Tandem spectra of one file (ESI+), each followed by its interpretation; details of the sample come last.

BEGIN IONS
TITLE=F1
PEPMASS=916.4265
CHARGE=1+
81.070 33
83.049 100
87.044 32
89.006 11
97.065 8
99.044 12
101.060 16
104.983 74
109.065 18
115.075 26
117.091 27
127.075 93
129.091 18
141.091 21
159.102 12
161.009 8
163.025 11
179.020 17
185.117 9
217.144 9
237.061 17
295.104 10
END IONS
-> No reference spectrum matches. No confident formula. Low-mass fragments fit 159.102 C8H15O3+, 141.091 C8H13O2+, 129.091 C7H13O2+, 127.075 C7H11O2+, 117.091 C6H13O2+, 115.075 C6H11O2+, 109.065 C7H9O+, 101.060 C5H9O2+, 99.044 C5H7O2+, 97.065 C6H9O+, 87.044 C4H7O2+, 83.049 C5H7O+, 81.070 C6H9+. RT 9.9 min.

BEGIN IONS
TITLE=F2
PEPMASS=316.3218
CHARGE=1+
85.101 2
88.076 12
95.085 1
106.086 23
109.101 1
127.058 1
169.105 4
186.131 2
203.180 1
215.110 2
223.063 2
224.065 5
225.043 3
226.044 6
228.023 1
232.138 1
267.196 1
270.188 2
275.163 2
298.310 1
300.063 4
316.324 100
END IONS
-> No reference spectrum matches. Formula candidates: C19H42NO2+ (score 0.62, explains 35%). If right, neutral C19H41NO2, [M+H]+. Assuming C19H42NO2+: main product ions: 298.310 C19H40NO+, 106.086 C4H12NO2+, 88.076 C4H10NO+, 85.101 C6H13+. RT 9.9 min.

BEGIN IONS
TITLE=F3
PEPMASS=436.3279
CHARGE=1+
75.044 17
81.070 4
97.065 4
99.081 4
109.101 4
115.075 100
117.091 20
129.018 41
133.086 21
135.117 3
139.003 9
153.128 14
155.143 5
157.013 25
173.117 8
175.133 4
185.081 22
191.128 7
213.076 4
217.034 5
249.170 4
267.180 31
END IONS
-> Tentative composition C22H46NO7+. RT 10.0 min.
Peak formulas, by exact mass: 75.044 C3H7O2+; 97.065 C6H9O+; 99.081 C6H11O+; 115.075 C6H11O2+; 117.091 C6H13O2+; 129.018 C5H5O4+; 133.086 C6H13O3+; 153.128 C10H17O+; 155.143 C10H19O+; 157.013 C6H5O5+; 173.117 C9H17O3+; 175.133 C9H19O3+; 185.081 C9H13O4+; 191.128 C9H19O4+; 213.076 C10H13O5+; 267.180 C12H27O6+ loss of C10H19NO

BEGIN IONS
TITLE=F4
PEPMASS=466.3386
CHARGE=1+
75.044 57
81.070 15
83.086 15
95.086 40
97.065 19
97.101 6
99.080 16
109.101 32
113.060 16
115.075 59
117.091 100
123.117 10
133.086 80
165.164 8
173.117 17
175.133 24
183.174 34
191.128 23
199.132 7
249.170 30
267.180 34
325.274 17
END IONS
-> Likely formula C23H44O8 ([M+NH4]+, ion C23H48NO8+). RT 10.0 min.
Peak formulas, by exact mass: 75.044 C3H7O2+; 81.070 C6H9+; 83.086 C6H11+; 95.086 C7H11+; 97.065 C6H9O+; 97.101 C7H13+; 99.080 C6H11O+; 109.101 C8H13+; 113.060 C6H9O2+; 115.075 C6H11O2+; 117.091 C6H13O2+; 123.117 C9H15+; 133.086 C6H13O3+; 165.164 C12H21+; 173.117 C9H17O3+; 175.133 C9H19O3+; 183.174 C12H23O+; 191.128 C9H19O4+; 199.132 C11H19O3+; 249.170 C12H25O5+; 267.180 C12H27O6+ loss of C11H21NO2; 325.274 C20H37O3+ loss of C3H11NO5

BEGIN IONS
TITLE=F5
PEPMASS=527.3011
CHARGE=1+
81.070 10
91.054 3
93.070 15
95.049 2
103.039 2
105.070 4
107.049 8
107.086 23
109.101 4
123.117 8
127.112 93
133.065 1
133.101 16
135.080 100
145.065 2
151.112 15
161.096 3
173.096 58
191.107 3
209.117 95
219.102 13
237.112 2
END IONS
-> Tentative composition C31H43O7+. RT 10.0 min.
Peak formulas, by exact mass: 81.070 C6H9+; 93.070 C7H9+; 107.049 C7H7O+; 107.086 C8H11+; 109.101 C8H13+; 123.117 C9H15+; 127.112 C8H15O+; 133.101 C10H13+; 135.080 C9H11O+; 151.112 C10H15O+; 173.096 C12H13O+; 209.117 C12H17O3+; 219.102 C13H15O3+

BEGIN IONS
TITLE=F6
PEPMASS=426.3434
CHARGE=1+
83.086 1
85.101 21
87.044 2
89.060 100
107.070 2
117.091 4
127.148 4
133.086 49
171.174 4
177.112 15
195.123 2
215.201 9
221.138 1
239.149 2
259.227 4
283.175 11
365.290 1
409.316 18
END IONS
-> [M+NH4]+ of C21H44O7; best candidate, uncertain: CCCCCCCCCOCCOCCOCCOCCOCCOCCO. Likely class: Organooxygen compounds. RT 10.0 min.
Peak formulas, by exact mass: 85.101 C6H13+; 89.060 C4H9O2+; 133.086 C6H13O3+; 171.174 C11H23O+; 177.112 C8H17O4+; 215.201 C13H27O2+; 283.175 C12H27O7+ loss of C9H21N; 409.316 C21H45O7+ loss of NH3
Possible structures for C21H44O7 [M+NH4]+ (probability): CCCCCCCCCOCCOCCOCCOCCOCCOCCO: 0.66; other: 0.34

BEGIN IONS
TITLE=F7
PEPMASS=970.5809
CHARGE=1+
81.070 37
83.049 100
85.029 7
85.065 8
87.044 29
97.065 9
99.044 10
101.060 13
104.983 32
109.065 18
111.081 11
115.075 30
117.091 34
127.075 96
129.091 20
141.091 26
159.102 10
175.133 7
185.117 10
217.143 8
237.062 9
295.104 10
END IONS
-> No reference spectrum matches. No confident formula. Low-mass fragments fit 159.102 C8H15O3+, 141.091 C8H13O2+, 129.091 C7H13O2+, 127.075 C7H11O2+, 117.091 C6H13O2+, 115.075 C6H11O2+, 111.081 C7H11O+, 109.065 C7H9O+, 101.060 C5H9O2+, 99.044 C5H7O2+, 97.065 C6H9O+, 87.044 C4H7O2+, 85.065 C5H9O+, 85.029 C4H5O2+, 83.049 C5H7O+, 81.070 C6H9+. RT 10.1 min.

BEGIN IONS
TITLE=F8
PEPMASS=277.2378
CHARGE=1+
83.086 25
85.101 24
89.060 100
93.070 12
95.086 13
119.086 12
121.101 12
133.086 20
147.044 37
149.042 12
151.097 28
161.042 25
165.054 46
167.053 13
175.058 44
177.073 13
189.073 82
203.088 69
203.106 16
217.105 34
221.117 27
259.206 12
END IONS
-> [M+H]+ of C15H32O4; a weak lead is 2-[2-(2-nonoxyethoxy)ethoxy]ethanol, CCCCCCCCCOCCOCCOCCO or something close to it. RT 10.1 min.

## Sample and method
Source given for the study: environmental samples
Acquired on: Q Exactive
Preparation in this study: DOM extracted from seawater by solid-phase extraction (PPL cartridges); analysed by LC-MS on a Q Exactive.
Sample metadata: method: Q Exactive LC-MS; setting: coral reef; extract: solid-phase extraction (PPL); material: coral reef seawater dissolved organic matter
Dataset: DOM - Curacao Coral Reef
MassIVE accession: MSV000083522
